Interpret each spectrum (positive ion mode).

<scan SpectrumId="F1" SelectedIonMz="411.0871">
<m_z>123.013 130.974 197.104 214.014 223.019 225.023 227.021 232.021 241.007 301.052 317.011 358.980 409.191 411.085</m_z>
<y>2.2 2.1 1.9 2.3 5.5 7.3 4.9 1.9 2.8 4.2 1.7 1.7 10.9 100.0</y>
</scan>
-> Reads as metal adduct ion. (p = 0.53). Retention 5.3 min.

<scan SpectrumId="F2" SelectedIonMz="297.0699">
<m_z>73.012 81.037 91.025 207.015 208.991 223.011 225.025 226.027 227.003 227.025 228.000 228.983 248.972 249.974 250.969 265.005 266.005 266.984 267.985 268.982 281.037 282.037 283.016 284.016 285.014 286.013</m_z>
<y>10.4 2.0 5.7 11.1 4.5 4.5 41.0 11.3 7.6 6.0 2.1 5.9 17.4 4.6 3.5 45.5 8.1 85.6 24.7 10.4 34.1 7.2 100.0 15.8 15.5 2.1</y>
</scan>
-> Reads as metal adduct ion. (p = 0.70). Retention 5.3 min.

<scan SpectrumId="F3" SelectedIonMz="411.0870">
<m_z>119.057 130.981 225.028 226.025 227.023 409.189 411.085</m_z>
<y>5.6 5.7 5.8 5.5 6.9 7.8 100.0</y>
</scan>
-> Reads as inorganic or metal-containing ion. This scan alone may not settle the call. (p = 0.78). Retention 5.3 min.

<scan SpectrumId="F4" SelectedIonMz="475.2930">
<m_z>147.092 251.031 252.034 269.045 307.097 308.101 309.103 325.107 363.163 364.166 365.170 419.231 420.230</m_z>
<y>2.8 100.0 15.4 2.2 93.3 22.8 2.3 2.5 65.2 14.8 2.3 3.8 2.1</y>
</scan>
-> Best ion formula, uncertain: C26H35N8O+. Another ion of the same compound would help confirm this. Much of the strong signal is not assigned to this ion. Retention 5.6 min.

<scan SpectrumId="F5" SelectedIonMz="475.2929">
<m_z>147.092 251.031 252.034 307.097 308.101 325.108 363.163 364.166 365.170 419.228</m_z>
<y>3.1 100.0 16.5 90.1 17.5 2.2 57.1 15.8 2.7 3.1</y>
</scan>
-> Best ion formula, uncertain: C26H35N8O+. Another ion of the same compound would help confirm this. Much of the strong signal is not assigned to this ion. Retention 5.7 min.

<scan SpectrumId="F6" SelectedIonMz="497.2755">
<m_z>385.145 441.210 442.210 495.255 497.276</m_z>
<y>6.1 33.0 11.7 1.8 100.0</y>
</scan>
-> Best ion formula, uncertain: C26H34N8NaO+. This scan alone may not settle the call. Retention 5.7 min.

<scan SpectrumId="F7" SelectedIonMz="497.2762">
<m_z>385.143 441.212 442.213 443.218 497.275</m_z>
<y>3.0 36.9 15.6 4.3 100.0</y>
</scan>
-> Best ion formula, uncertain: C26H34N8NaO+. This scan alone may not settle the call. (p = 0.78). Retention 5.7 min.
Peak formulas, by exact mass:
  441.212 C22H26N8NaO+ (loss of C4H8)
  497.275 C26H34N8NaO+ (precursor)

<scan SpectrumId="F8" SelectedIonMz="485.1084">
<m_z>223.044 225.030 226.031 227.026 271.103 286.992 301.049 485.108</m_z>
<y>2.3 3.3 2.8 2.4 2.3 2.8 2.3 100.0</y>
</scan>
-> Reads as siloxane background ion. This scan alone may not settle the call. (p = 0.93). Retention 5.7 min.

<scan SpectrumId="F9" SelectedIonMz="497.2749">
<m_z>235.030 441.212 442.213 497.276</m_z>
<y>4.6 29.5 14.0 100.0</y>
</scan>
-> Best ion formula, uncertain: C26H34N8NaO+. This scan alone may not settle the call. (p = 0.78). Retention 5.7 min.
Peak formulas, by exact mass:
  441.212 C22H26N8NaO+ (loss of C4H8)
  497.276 C26H34N8NaO+ (precursor)

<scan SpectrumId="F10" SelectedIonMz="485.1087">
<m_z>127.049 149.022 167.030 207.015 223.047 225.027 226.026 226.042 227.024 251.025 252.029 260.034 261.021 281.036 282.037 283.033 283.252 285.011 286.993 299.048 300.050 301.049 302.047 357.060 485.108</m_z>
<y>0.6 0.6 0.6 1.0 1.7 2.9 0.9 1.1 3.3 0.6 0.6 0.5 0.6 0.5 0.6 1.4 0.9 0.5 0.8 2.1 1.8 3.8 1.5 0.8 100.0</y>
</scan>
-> Reads as siloxane background ion. This scan alone may not settle the call. (p = 0.93). Retention 5.7 min.

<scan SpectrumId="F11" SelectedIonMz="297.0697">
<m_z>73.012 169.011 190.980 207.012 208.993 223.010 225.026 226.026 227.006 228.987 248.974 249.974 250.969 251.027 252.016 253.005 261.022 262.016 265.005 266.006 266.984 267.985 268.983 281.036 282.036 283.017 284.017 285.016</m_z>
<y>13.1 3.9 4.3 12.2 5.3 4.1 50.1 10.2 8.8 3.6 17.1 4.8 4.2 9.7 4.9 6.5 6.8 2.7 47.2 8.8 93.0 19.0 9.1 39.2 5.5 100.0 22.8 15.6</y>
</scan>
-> Reads as metal adduct ion. (p = 0.70). Retention 5.7 min.

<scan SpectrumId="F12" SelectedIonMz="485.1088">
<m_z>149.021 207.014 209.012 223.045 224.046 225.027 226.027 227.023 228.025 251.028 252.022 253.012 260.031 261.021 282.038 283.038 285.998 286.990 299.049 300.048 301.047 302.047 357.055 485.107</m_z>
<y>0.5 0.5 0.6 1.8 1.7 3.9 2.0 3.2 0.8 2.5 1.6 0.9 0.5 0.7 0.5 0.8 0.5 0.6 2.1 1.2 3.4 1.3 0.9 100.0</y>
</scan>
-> Reads as siloxane background ion. This scan alone may not settle the call. (p = 0.93). Retention 5.8 min.

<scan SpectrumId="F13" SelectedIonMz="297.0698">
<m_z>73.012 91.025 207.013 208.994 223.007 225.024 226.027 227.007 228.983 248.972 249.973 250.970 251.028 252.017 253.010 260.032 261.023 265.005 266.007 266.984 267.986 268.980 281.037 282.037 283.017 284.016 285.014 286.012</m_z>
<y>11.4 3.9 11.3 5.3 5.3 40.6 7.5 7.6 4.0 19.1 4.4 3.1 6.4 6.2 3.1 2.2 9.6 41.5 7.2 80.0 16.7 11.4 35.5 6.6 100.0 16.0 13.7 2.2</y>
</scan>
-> Reads as metal adduct ion. (p = 0.70). Retention 5.8 min.

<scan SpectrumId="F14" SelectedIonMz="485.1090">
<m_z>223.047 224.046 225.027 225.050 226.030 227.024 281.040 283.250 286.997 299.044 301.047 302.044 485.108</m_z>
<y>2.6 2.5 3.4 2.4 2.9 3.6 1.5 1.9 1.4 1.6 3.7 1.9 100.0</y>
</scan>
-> Reads as siloxane background ion. This scan alone may not settle the call. (p = 0.93). Retention 5.8 min.

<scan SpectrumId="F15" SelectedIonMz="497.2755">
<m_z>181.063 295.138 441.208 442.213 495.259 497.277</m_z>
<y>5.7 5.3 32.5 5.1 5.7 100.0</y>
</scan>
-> Best ion formula, uncertain: C27H37N4O5+. This scan alone may not settle the call. Retention 5.8 min.

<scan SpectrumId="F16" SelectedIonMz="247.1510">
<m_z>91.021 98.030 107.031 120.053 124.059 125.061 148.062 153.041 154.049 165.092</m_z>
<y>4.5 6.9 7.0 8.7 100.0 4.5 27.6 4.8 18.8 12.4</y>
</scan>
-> No annotation. Retention 6.1 min.

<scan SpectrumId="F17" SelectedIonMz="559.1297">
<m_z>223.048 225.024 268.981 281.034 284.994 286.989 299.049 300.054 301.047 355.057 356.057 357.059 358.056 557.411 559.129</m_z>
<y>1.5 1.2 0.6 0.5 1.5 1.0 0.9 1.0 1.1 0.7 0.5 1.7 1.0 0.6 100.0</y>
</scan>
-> Best ion formula, uncertain: C26H25ClN6NaO3S+. This scan alone may not settle the call. (p = 0.69). Retention 6.1 min.
Candidates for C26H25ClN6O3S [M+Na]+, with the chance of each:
  0.08 N#CCCN(C1CCCC1)S(=O)(=O)c1ccc(Nc2ncc3c(n2)-c2ccc(Cl)cc2NC(=O)C3)cc1
  0.03 [C-]#[N+]CCN(C1CCCC1)S(=O)(=O)c1ccc(Nc2ncc3c(n2)-c2ccc(Cl)cc2NC(=O)C3)cc1
  0.89 none of these
Peak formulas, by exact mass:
  225.024 C10H10ClN2S+
  357.059 C22H13O3S+
  559.129 C26H25ClN6NaO3S+ (precursor)

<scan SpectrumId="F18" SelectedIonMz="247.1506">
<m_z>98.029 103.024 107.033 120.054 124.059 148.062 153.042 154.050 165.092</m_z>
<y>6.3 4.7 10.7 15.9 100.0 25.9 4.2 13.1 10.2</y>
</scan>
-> Unknown. Retention 6.1 min.

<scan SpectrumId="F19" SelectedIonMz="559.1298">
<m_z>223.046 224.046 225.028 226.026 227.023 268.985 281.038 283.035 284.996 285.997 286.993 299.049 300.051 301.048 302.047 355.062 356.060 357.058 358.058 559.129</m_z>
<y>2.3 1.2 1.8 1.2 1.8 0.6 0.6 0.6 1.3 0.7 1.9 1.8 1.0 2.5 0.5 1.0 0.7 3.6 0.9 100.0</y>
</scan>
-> Best ion formula, uncertain: C26H25ClN6NaO3S+. This scan alone may not settle the call. (p = 0.69). Retention 6.1 min.
Candidates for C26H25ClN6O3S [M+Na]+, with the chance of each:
  0.08 N#CCCN(C1CCCC1)S(=O)(=O)c1ccc(Nc2ncc3c(n2)-c2ccc(Cl)cc2NC(=O)C3)cc1
  0.03 [C-]#[N+]CCN(C1CCCC1)S(=O)(=O)c1ccc(Nc2ncc3c(n2)-c2ccc(Cl)cc2NC(=O)C3)cc1
  0.89 none of these
Peak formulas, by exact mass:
  223.046 C6H9ClN6Na+
  559.129 C26H25ClN6NaO3S+ (precursor)

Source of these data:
MS platform: impact HD
Sample: run type: pooled QC
Study: Human Skin Microbiome Isolates
Tags: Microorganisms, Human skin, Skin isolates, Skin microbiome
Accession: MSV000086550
